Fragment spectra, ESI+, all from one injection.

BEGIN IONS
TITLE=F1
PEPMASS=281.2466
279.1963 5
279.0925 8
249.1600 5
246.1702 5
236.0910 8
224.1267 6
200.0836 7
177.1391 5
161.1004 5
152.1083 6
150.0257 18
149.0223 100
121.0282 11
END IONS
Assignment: Best ion formula, uncertain: C18H33O2+. The call may need more than this one scan. Much of the strong signal is not assigned to this ion. RT 524 s.

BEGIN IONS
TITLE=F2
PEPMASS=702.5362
564.5114 9
563.5089 10
504.3001 5 C21H46NO12+
503.3077 17
459.2868 6
382.1296 5
324.0434 5
313.2781 5
271.0512 5
252.1077 6 C9H18NO7+
232.2008 5
230.0652 6 C9H12NO6+
221.1391 16 C13H19NO2+•
177.1119 21 C8H17O4+
136.0551 6
134.0857 5
133.0860 100 C6H13O3+
116.0303 5
END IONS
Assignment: Best ion formula, uncertain: C35H76NO12+. Confidence 0.54. RT 568 s.
Chance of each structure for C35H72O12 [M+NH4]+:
0.23 CCCCCCCCCCCCCOCCOCCOCCOCCOCCOCCOCCOCCOCCOCCOCCO
0.03 CCCCCCCCCCCC(C)OCCOCCOCCOCCOCCOCCOCCOCCOCCOCCOCCO (in silico)
0.74 not listed

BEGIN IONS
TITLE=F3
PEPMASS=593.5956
591.4885 6
503.3015 5
355.0616 7
328.3433 11
327.3322 12
311.3150 19
310.3092 100 C20H40NO+
309.3333 7
303.0683 5
287.1787 5
283.2786 5
240.1722 6
191.1402 8
189.0421 5
182.1211 5
123.1148 5
END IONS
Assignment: Best ion formula, uncertain: C38H77N2O2+. This scan alone may not settle the call. Confidence 0.65. RT 662 s.
Chance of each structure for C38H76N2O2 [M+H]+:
0.37 CCCCCCCCCCCCCCCCCC(=O)NCCNC(=O)CCCCCCCCCCCCCCCCC
0.03 CC(C)CCCCCCCCCCCCCCC(=O)NCCNC(=O)CCCCCCCCCCCCCCC(C)C
0.60 not listed

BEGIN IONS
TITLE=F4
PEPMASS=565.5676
516.2681 6
327.3366 14 C20H43N2O+
311.3093 17
310.3098 86 C20H40NO+
309.3269 12
299.3087 16
295.3120 4
284.2968 6
283.2810 19
283.0182 4
282.2783 100 C18H36NO+
281.2901 17
234.1467 5
182.1519 6
END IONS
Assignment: Likely N-[2-(hexadecanoylamino)ethyl]octadecanamide, CCCCCCCCCCCCCCCCCC(=O)NCCNC(=O)CCCCCCCCCCCCCCC or a close isomer (C36H72N2O2, [M+H]+). Class: Fatty Acyls. This scan alone may not settle the call. Confidence 0.70. RT 642 s.
Chance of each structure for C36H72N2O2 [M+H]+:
0.70 N-[2-(hexadecanoylamino)ethyl]octadecanamide, CCCCCCCCCCCCCCCCCC(=O)NCCNC(=O)CCCCCCCCCCCCCCC
0.30 not listed

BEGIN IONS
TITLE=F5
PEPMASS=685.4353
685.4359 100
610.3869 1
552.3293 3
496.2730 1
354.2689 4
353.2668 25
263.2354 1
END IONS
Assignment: Best ion formula, uncertain: C42H63NaO4P+. Another ion of the same compound would help confirm this. RT 593 s.

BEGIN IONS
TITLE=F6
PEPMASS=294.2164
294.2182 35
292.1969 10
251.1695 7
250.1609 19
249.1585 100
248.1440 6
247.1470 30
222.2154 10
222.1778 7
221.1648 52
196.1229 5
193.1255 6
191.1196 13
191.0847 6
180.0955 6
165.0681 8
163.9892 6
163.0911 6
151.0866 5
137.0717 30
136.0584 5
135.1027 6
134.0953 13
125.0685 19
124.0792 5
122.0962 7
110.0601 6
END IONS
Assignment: Losses from the precursor: C2H7N to 249.1585. Low-mass fragments fit 134.0953 C9H12N+, 122.0962 C8H12N+, 110.0601 C6H8NO+. No confident formula. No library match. RT 774 s.

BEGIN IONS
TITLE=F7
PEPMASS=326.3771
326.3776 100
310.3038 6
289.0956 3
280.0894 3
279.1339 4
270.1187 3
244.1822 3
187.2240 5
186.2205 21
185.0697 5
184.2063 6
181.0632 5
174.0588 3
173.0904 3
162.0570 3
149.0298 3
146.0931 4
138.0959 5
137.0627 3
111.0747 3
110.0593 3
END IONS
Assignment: Likely Didecyl-dimethylammonium, CCCCCCCCCC[N+](C)(C)CCCCCCCCCC or a close isomer (C22H48N, [M]+). RT 466 s.

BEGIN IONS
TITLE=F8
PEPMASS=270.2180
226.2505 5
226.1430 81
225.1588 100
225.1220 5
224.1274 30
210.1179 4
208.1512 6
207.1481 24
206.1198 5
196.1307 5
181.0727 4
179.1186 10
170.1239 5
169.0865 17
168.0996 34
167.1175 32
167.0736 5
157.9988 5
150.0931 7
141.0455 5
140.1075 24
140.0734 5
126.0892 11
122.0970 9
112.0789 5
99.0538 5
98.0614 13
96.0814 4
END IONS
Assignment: Losses from the precursor: C2H7N to 225.1588. Low-mass fragments fit 167.1175 C9H15N2O+. No confident formula. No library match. RT 749 s.

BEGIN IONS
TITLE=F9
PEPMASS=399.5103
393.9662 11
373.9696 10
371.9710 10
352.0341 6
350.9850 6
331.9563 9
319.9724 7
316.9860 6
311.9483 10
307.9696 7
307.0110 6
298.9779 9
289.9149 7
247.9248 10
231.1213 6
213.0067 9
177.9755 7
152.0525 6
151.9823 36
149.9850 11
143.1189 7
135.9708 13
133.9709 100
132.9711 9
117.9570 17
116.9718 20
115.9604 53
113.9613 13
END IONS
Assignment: Likely inorganic or metal-containing ion. Confidence 0.65. RT 806 s.

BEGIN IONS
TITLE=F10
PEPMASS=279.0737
261.0636 5
235.1564 6
233.0670 36
215.0555 6 C10H7N4O2+ (loss of CH2O2 + H2O)
209.0376 6
208.0346 23 C8H6N3O4+ (loss of C3H5NO)
205.0742 8
201.0718 5
196.1095 8
182.0454 5
180.0394 100 C7H6N3O3+ (loss of C4H5NO2)
172.0739 5
164.0496 7
152.0414 7
149.1326 5
147.0439 7 C9H7O2+
146.0612 7
145.0502 7 C7H5N4+
139.0856 7
135.0778 6
135.0405 9
134.0336 19 C6H4N3O+
105.0693 5 C8H9+
101.0391 6 C8H5+
END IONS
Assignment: Best ion formula, uncertain: C11H11N4O5+. Confidence 0.73. RT 497 s.
Chance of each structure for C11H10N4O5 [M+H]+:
0.15 CC(NC(=O)c1ccc2[nH]c(=O)c(=O)[nH]c2n1)C(=O)O (in silico)
0.85 not listed

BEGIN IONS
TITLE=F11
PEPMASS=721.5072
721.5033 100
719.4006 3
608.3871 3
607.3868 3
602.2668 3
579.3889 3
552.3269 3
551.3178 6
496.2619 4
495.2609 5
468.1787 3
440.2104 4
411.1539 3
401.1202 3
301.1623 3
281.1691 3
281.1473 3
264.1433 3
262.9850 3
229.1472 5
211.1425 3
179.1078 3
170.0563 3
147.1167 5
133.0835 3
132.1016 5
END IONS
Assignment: Best ion formula, uncertain: C44H70N2O4P+. Another ion of the same compound would help confirm this. RT 586 s.

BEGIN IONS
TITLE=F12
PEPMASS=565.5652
327.3343 19 C20H43N2O+
311.3100 18
310.3095 76 C20H40NO+
309.3254 16 C20H41N2+
299.3069 22
283.2825 28
282.2790 100 C18H36NO+
281.2962 14
END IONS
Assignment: Likely N-[2-(hexadecanoylamino)ethyl]octadecanamide, CCCCCCCCCCCCCCCCCC(=O)NCCNC(=O)CCCCCCCCCCCCCCC or a close isomer (C36H72N2O2, [M+H]+). Confidence 0.73. RT 588 s.
Chance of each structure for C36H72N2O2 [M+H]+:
0.73 N-[2-(hexadecanoylamino)ethyl]octadecanamide, CCCCCCCCCCCCCCCCCC(=O)NCCNC(=O)CCCCCCCCCCCCCCC
0.27 not listed

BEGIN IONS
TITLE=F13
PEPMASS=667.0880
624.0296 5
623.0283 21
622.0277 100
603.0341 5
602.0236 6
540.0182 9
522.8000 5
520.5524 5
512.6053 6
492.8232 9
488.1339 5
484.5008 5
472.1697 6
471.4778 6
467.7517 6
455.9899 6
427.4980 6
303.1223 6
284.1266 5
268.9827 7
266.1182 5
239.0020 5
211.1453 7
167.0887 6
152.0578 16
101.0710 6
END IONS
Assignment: Losses from the precursor: C2H7N to 622.0277. Low-mass fragments fit 101.0710 C4H9N2O+. Candidate ion formulas, none certain: C19H25N8O15P2+, score 0.12. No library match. RT 816 s.

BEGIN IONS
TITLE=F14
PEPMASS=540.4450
538.5984 6
537.3301 7
395.2812 7
327.2032 60
312.2932 11
311.2956 32
310.3122 9
299.2681 6
284.2933 19 C18H38NO+
283.2820 19
283.2656 16
283.1728 6 C12H27O7+
282.2770 50 C18H36NO+
281.3020 9
257.2631 8
256.2621 84 C16H34NO+
251.1248 7
239.1482 16 C10H23O6+
215.1085 6
213.1516 6
195.0999 8 C11H15O3+
194.0451 6
182.1183 7
177.1124 32
173.0240 9
134.1008 8
133.0845 100
124.0894 8
END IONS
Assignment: Best ion formula, uncertain: C28H62NO8+. This scan alone may not settle the call. Confidence 0.73. RT 596 s.

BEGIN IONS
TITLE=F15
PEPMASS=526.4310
485.1482 6
382.1406 5
335.1797 7
328.2059 6
327.2031 68
324.3242 5
285.0940 5
283.1736 24 C12H27O7+
277.1346 5
275.1505 6
252.1400 5
239.1503 15 C13H21NO3+•
221.1385 7
210.1177 6
195.1256 9
177.1096 29
177.0860 5
171.0104 5
137.1003 5
134.0876 10
133.0859 100
119.0558 6
115.0746 8 C6H11O2+
112.0525 11
END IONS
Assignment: Best ion formula, uncertain: C27H60NO8+. The call may need more than this one scan. Confidence 0.68. RT 569 s.
Chance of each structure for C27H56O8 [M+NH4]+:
0.07 CCCCCCCCCCCCCOCCOCCOCCOCCOCCOCCOCCO
0.06 CCCCCCCCCCCC(C)OCCOCCOCCOCCOCCOCCOCCO (in silico)
0.03 CC(C)CCCCCCCCCCOCCOCCOCCOCCOCCOCCOCCO
0.84 not listed

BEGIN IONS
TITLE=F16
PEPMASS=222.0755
222.0750 51 C11H12NO4+ (precursor)
206.0832 5
205.1013 6
205.0639 17
204.0641 13 C11H10NO3+ (loss of H2O)
194.1112 5
194.0810 22 C10H12NO3+ (loss of CO)
177.0699 6
176.0700 100 C10H10NO2+ (loss of CH2O2)
175.0666 7
173.0560 5
158.0567 6
155.9774 7
151.0755 5 C9H11O2+ (loss of C2HNO2)
149.0551 12
148.0833 9
145.1030 5
132.9584 5
131.0699 21
130.0667 28
125.0738 5
123.0807 6 C8H11O+ (loss of C3HNO3)
110.0611 6
105.0703 9 C8H9+
END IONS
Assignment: Best ion formula, uncertain: C11H12NO4+. The call may need more than this one scan. Confidence 0.75. RT 485 s.

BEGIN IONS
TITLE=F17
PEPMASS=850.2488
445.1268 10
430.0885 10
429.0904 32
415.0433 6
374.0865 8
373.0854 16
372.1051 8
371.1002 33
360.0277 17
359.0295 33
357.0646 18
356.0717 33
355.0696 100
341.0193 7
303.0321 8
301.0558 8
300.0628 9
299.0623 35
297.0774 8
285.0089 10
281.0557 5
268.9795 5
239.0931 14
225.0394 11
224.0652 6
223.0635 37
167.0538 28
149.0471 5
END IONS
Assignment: Likely siloxane background ion. Confidence 0.95. RT 698 s.

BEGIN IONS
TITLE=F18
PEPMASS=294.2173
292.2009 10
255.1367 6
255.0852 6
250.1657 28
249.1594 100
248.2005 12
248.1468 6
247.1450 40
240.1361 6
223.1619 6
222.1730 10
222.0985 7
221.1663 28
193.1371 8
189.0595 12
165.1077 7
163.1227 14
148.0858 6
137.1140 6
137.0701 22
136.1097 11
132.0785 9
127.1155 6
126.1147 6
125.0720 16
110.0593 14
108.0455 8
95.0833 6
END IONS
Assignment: Losses from the precursor: C2H7N to 249.1594. Low-mass fragments fit 163.1227 C10H15N2+, 148.0858 C8H10N3+, 137.0701 C7H9N2O+. No confident formula. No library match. RT 617 s.

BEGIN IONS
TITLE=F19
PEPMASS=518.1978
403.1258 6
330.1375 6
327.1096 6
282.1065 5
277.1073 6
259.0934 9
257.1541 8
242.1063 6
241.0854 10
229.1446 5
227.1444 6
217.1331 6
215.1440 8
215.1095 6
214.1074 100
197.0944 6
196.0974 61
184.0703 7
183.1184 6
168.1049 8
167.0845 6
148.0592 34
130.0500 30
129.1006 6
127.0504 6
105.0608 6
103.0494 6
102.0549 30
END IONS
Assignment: Best ion formula, uncertain: C21H32N3O12+. RT 488 s.

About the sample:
Species: Staphylococcus aureus
Instrument: maXis
Extract: methanol-water (4:1)
Strain: JE2
Medium: BHI broth, anaerobic
Treatment: monoculture
Time: day 8
Material: culture supernatant
Data set: C.acnes and S.aureus BHI coculture
Tags: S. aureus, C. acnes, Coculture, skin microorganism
